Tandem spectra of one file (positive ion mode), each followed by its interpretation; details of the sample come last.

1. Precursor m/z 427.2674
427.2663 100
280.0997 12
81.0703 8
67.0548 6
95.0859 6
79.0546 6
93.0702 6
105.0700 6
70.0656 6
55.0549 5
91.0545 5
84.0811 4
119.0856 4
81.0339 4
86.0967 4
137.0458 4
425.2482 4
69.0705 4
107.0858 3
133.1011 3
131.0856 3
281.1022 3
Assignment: Small ions: 133.1011 C10H13+, 131.0856 C10H11+, 119.0856 C9H11+, 107.0858 C8H11+, 105.0700 C8H9+, 95.0859 C7H11+, 93.0702 C7H9+, 91.0545 C7H7+, 86.0967 C5H12N+, 84.0811 C5H10N+, 81.0703 C6H9+, 81.0339 C5H5O+, 79.0546 C6H7+, 70.0656 C4H8N+, 69.0705 C5H9+, 67.0548 C5H7+, 55.0549 C4H7+. Possible markers: 91.0545 (benzyl or tropylium), 86.0967 (leucine or isoleucine immonium), 84.0811 (lysine or pipecolate immonium). No formula scored well. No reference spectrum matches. RT = 2.6 min

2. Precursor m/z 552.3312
184.0732 100 C5H15NO4P+
104.1073 72 C5H14NO+
86.0968 45 C5H12N+
124.9998 27 C2H6O4P+
60.0814 14 C3H10N+
552.3293 11 C26H51NO9P+ (precursor)
534.3192 8 C26H49NO8P+
71.0735 5
185.0770 4
98.9845 4
105.1106 3
535.3220 3
87.1001 2
Assignment: A weak lead: LPC 18:2;O2, C26H50NO9P, [M+H]+. Confidence 0.90. RT = 2.6 min

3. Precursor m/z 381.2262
381.2234 100 C19H34NaO6+ (precursor)
379.2440 33
83.0859 28 C6H11+
182.0494 25
81.0704 24 C6H9+
67.0548 24 C5H7+
55.0549 21 C4H7+
69.0704 19 C5H9+
93.0703 19 C7H9+
250.1119 18
95.0859 17 C7H11+
79.0547 17 C6H7+
91.0546 17 C7H7+
95.0495 14 C6H7O+
361.2835 14
105.0700 13 C8H9+
109.0650 13 C7H9O+
72.0813 12
119.0856 12 C9H11+
131.0854 12 C10H11+
117.0699 11 C9H9+
71.0860 10 C5H11+
Assignment: Tentative composition C19H34NaO6+. This ion alone may not settle the call. Confidence 0.75. RT = 2.6 min

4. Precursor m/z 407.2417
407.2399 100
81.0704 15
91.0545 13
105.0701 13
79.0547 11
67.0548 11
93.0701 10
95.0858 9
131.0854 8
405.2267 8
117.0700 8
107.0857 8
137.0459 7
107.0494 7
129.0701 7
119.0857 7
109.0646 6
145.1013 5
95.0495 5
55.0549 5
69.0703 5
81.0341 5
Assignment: Small ions: 145.1013 C11H13+, 131.0854 C10H11+, 129.0701 C10H9+, 119.0857 C9H11+, 117.0700 C9H9+, 107.0857 C8H11+, 107.0494 C7H7O+, 105.0701 C8H9+, 95.0858 C7H11+, 95.0495 C6H7O+, 93.0701 C7H9+, 91.0545 C7H7+, 81.0704 C6H9+, 81.0341 C5H5O+, 79.0547 C6H7+, 69.0703 C5H9+, 67.0548 C5H7+, 55.0549 C4H7+. Possible markers: 91.0545 (benzyl or tropylium). No formula scored well. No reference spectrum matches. RT = 2.6 min

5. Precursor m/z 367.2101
367.2079 100 C18H32NaO6+ (precursor)
81.0703 44 C6H9+
93.0702 38 C7H9+
67.0548 37 C5H7+
111.0442 35 C6H7O2+
79.0547 32 C6H7+
91.0546 29 C7H7+
95.0858 28 C7H11+
105.0702 28 C8H9+
55.0550 27 C4H7+
71.0860 26 C5H11+
69.0704 20 C5H9+
365.2297 20
121.0648 20 C8H9O+
119.0855 18 C9H11+
107.0494 17 C7H7O+
107.0857 17 C8H11+
83.0495 17 C5H7O+
147.1165 17 C11H15+
131.0857 16 C10H11+
109.1015 15 C8H13+
95.0496 15 C6H7O+
Assignment: Likely formula C18H32O6 ([M+Na]+, ion C18H32NaO6+). Confidence 0.86. RT = 2.6 min

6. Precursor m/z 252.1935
252.1928 100 C13H27NNaO2+ (precursor)
81.0703 27 C6H9+
67.0548 21 C5H7+
79.0547 15 C6H7+
95.0858 15 C7H11+
91.0546 13 C7H7+
55.0549 12 C4H7+
93.0702 12 C7H9+
105.0700 10 C8H9+
69.0704 10 C5H9+
95.0494 9 C6H7O+
107.0857 8 C8H11+
131.0854 8
109.1013 8 C8H13+
81.0341 7 C5H5O+
55.0185 7 C3H3O+
117.0699 7
119.0855 6 C9H11+
109.0649 6 C7H9O+
133.1015 6 C10H13+
97.1013 6 C7H13+
57.0706 5 C4H9+
Assignment: Likely formula C13H27NO2 ([M+Na]+, ion C13H27NNaO2+). This ion alone may not settle the call. Confidence 0.76. RT = 2.6 min

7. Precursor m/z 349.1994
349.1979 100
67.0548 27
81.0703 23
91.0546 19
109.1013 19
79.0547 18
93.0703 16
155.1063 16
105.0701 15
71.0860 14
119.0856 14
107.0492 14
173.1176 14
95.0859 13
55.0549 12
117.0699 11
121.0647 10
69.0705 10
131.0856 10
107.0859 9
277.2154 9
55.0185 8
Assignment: Ranked ion formulas (unconfirmed): C20H29O5+ 0.82. Assuming C20H29O5+: fragment formulas: 277.2154 C18H29O2+, 173.1176 C9H17O3+, 155.1063 C9H15O2+, 131.0856 C10H11+, 121.0647 C8H9O+, 119.0856 C9H11+, 117.0699 C9H9+, 109.1013 C8H13+, 107.0859 C8H11+, 107.0492 C7H7O+, 105.0701 C8H9+, 95.0859 C7H11+, 93.0703 C7H9+, 91.0546 C7H7+, 81.0703 C6H9+, 79.0547 C6H7+, 71.0860 C5H11+, 69.0705 C5H9+, 67.0548 C5H7+, 55.0549 C4H7+, 55.0185 C3H3O+. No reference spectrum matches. RT = 2.6 min

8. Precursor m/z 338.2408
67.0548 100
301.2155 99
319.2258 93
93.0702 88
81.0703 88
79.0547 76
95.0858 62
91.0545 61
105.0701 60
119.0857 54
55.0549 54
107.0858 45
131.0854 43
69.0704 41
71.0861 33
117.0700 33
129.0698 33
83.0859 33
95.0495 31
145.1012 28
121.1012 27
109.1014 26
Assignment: Likely formula C20H32O4 ([M+H]+, ion C20H33O4+). What was isolated is the M+1 isotope of that ion. Confidence 0.74. RT = 2.6 min

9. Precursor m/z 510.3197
184.0732 100 C5H15NO4P+
104.1072 89 C5H14NO+
86.0968 50 C5H12N+
124.9998 28 C2H6O4P+
60.0814 15 C3H10N+
492.3078 13 C24H47NO7P+
510.3180 11 C24H49NO8P+ (precursor)
185.0769 6
508.3008 5
71.0734 5
105.1103 5
98.9844 4 H4O4P+
81.0703 4
67.0549 3
95.0857 3
87.1002 3
137.0455 3
493.3101 3
93.0702 2
55.0549 2
79.0546 2
Assignment: A weak lead: LPC 16:1;O, C24H48NO8P, [M+H]+. Confidence 0.96. RT = 2.7 min

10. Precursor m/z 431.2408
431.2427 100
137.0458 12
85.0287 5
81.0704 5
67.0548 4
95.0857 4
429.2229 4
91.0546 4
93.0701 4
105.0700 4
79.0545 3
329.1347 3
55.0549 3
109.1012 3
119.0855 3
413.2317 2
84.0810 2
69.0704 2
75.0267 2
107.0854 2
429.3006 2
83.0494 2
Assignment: Neutral losses: H2O to 413.2317. Small ions: 119.0855 C9H11+, 109.1012 C8H13+, 107.0854 C8H11+, 105.0700 C8H9+, 95.0857 C7H11+, 93.0701 C7H9+, 91.0546 C7H7+, 85.0287 C4H5O2+, 84.0810 C5H10N+, 83.0494 C5H7O+, 81.0704 C6H9+, 79.0545 C6H7+, 69.0704 C5H9+, 67.0548 C5H7+, 55.0549 C4H7+. Possible markers: 91.0546 (benzyl or tropylium), 84.0810 (lysine or pipecolate immonium). No formula scored well. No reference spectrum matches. RT = 2.7 min

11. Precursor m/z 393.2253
393.2243 100 C20H34NaO6+ (precursor)
149.0232 13 C8H5O3+
91.0545 8 C7H7+
81.0702 7 C6H9+
105.0700 6 C8H9+
79.0547 6 C6H7+
391.2056 6
93.0703 5 C7H9+
95.0858 5 C7H11+
375.2124 5
67.0548 5 C5H7+
355.2622 4
117.0697 4 C9H9+
107.0492 3 C7H7O+
55.0548 3 C4H7+
107.0857 3 C8H11+
119.0857 3 C9H11+
69.0704 3 C5H9+
131.0857 3 C10H11+
129.0698 3 C10H9+
71.0860 3 C5H11+
145.1014 3 C11H13+
Assignment: Tentative composition C20H34NaO6+. Confidence 0.50. RT = 2.7 min

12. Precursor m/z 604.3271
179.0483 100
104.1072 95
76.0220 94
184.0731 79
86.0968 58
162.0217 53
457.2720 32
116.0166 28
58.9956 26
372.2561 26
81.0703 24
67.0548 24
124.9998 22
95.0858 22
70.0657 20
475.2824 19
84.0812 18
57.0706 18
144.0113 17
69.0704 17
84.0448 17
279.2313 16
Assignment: Small ions: 104.1072 C5H14NO+, 95.0858 C7H11+, 86.0968 C5H12N+, 84.0812 C5H10N+, 84.0448 C4H6NO+, 81.0703 C6H9+, 70.0657 C4H8N+, 69.0704 C5H9+, 67.0548 C5H7+, 57.0706 C4H9+. Possible markers: 104.1072 (choline), 84.0812 (lysine or pipecolate immonium), 84.0448 (glutamate or glutamine fragment). No formula scored well. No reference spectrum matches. RT = 2.7 min

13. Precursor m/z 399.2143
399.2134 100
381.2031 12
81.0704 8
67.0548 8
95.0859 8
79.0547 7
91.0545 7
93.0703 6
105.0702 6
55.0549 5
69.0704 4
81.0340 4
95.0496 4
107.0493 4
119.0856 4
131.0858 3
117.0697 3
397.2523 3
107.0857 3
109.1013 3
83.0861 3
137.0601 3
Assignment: Neutral losses: H2O to 381.2031. Small ions: 131.0858 C10H11+, 119.0856 C9H11+, 117.0697 C9H9+, 109.1013 C8H13+, 107.0857 C8H11+, 105.0702 C8H9+, 95.0859 C7H11+, 95.0496 C6H7O+, 93.0703 C7H9+, 91.0545 C7H7+, 83.0861 C6H11+, 81.0704 C6H9+, 81.0340 C5H5O+, 79.0547 C6H7+, 69.0704 C5H9+, 67.0548 C5H7+, 55.0549 C4H7+. Possible markers: 91.0545 (benzyl or tropylium). Ranked ion formulas (unconfirmed): C19H31N2O7+ 0.17. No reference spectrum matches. RT = 2.7 min

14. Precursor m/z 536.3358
184.0731 100 C5H15NO4P+
104.1072 77 C5H14NO+
86.0968 49 C5H12N+
124.9998 29 C2H6O4P+
518.3239 27 C26H49NO7P+
60.0814 13 C3H10N+
519.3274 7
185.0764 5
71.0734 5
105.1104 4
98.9843 4 H4O4P+
500.3137 3
87.1000 3
67.0547 3
81.0702 3
95.0859 2
93.0701 2
79.0546 2
Assignment: Likely formula C26H50NO8P ([M+H]+, ion C26H51NO8P+). Class: Glycerophospholipids. Confidence 0.98. RT = 2.7 min

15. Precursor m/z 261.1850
261.1846 100 C17H25O2+ (precursor)
91.0545 58 C7H7+
105.0701 55 C8H9+
131.0854 53 C10H11+
145.1010 41 C11H13+
81.0703 39 C6H9+
67.0548 36 C5H7+
117.0699 34 C9H9+
79.0546 32 C6H7+
119.0856 32 C9H11+
93.0701 30 C7H9+
95.0859 27 C7H11+
129.0699 25 C10H9+
201.1637 24 C15H21+
55.0549 21 C4H7+
133.1010 20 C10H13+
147.0803 20 C10H11O+
69.0704 19 C5H9+
159.1166 19 C12H15+
147.1166 18 C11H15+
243.1735 18 C17H23O+
107.0857 17 C8H11+
Assignment: A weak lead: FA 17:4;O, C17H26O3, [M+H-H2O]+. Confidence 0.52. RT = 2.7 min

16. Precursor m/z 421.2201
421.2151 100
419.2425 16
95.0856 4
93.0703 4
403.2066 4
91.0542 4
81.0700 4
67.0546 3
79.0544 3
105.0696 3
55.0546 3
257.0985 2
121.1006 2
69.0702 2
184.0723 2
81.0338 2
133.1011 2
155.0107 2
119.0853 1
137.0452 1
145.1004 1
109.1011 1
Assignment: Small ions: 133.1011 C10H13+, 121.1006 C9H13+, 119.0853 C9H11+, 109.1011 C8H13+, 105.0696 C8H9+, 95.0856 C7H11+, 93.0703 C7H9+, 91.0542 C7H7+, 81.0700 C6H9+, 81.0338 C5H5O+, 79.0544 C6H7+, 69.0702 C5H9+, 67.0546 C5H7+, 55.0546 C4H7+. Possible markers: 91.0542 (benzyl or tropylium). No formula scored well. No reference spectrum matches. RT = 2.7 min

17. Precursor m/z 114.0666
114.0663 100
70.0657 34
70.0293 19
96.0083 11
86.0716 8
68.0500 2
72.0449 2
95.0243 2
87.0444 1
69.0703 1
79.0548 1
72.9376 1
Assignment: Likely formula C4H7N3O ([M+H]+, ion C4H8N3O+). RT = 2.7 min

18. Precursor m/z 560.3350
104.1072 100 C5H14NO+
184.0731 92 C5H15NO4P+
86.0968 53 C5H12N+
124.9998 27 C2H6O4P+
60.0814 16 C3H10N+
542.3232 15 C28H49NO7P+
71.0735 7
105.1104 6
185.0767 5
501.2584 5
543.3276 5
544.3379 5
560.3307 5 C28H51NO8P+ (precursor)
98.9844 4 H4O4P+
87.1000 3
91.0545 3
146.9815 3
81.0703 3
67.0547 3
79.0547 2
524.3137 2
Assignment: Likely formula C28H50NO8P ([M+H]+, ion C28H51NO8P+). Confidence 0.99. RT = 2.7 min

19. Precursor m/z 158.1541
158.1537 100 C9H20NO+ (precursor)
102.0916 41 C5H12NO+
57.0705 15 C4H9+
131.0855 7
117.0700 6
129.0697 6
69.0704 5 C5H9+
112.0757 4
91.0546 4
115.9643 3
72.0813 3 C4H10N+
112.1122 3 C7H14N+
55.0549 3 C4H7+
70.0657 3 C4H8N+
103.0950 3
142.0774 2
74.9381 2
95.0856 2 C7H11+
97.0650 2
56.0503 2
79.0547 2
86.0968 1
Assignment: Likely formula C9H19NO ([M+H]+, ion C9H20NO+). Confidence 0.84. RT = 2.7 min

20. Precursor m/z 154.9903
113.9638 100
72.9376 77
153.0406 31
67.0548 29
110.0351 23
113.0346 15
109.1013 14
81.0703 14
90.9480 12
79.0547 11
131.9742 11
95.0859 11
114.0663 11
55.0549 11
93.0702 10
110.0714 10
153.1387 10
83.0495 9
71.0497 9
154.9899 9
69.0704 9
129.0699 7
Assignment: Reads as iron adduct ion (FeC4H7N2O+). Confidence 0.94. RT = 2.7 min

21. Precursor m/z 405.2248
405.2235 100 C21H34NaO6+ (precursor)
403.2462 10
67.0548 5 C5H7+
137.0456 4 C4H9O5+
79.0548 4 C6H7+
387.2123 3
389.2291 3
81.0702 3 C6H9+
93.0701 2 C7H9+
91.0545 2 C7H7+
184.0729 2 C9H12O4+•
131.0858 1 C10H11+
107.0492 1 C7H7O+
69.0703 1 C5H9+
95.0859 1 C7H11+
105.0701 1 C8H9+
81.0340 1 C5H5O+
119.0854 1 C9H11+
55.0548 1 C4H7+
239.0891 1 C10H16NaO5+
143.0848 1
351.2522 1
Assignment: Tentative composition C21H34NaO6+. This ion alone may not settle the call. Confidence 0.83. RT = 2.7 min

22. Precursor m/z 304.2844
304.2838 100 C17H38NO3+ (precursor)
88.0760 22 C4H10NO+
122.0812 19 C4H12NO3+
256.2629 18 C16H34NO+
57.0705 18 C4H9+
74.0605 15 C3H8NO+
56.0502 14 C3H6N+
71.0861 10 C5H11+
58.0658 10 C3H8N+
91.0545 7 C7H7+
118.0863 6 C5H12NO2+
105.0701 5 C8H9+
85.1015 5 C6H13+
119.0853 4 C9H11+
79.0547 4 C6H7+
81.0703 3 C6H9+
131.0853 3
67.0547 3 C5H7+
257.2659 3
93.0702 3 C7H9+
69.0704 3 C5H9+
117.0700 3
Assignment: Tentatively N,N-bis(2-hydroxyethyl)tridecan-1-amine oxide, CCCCCCCCCCCCC[N+]([O-])(CCO)CCO or a related isomer (C17H37NO3, [M+H]+). Confidence 0.60. RT = 2.7 min.
Candidates for C17H37NO3 [M+H]+, with the chance of each: N,N-bis(2-hydroxyethyl)tridecan-1-amine oxide, CCCCCCCCCCCCC[N+]([O-])(CCO)CCO, p=60%; not listed, p=40%

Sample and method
Organism or sample type: Mus musculus
MS platform: Q Exactive Plus
Run details: material: large intestine tissue; time: 10 days of treatment; health: acute Chagas disease (T. cruzi infected); intestine segment position: C; treatment: benznidazole
Study: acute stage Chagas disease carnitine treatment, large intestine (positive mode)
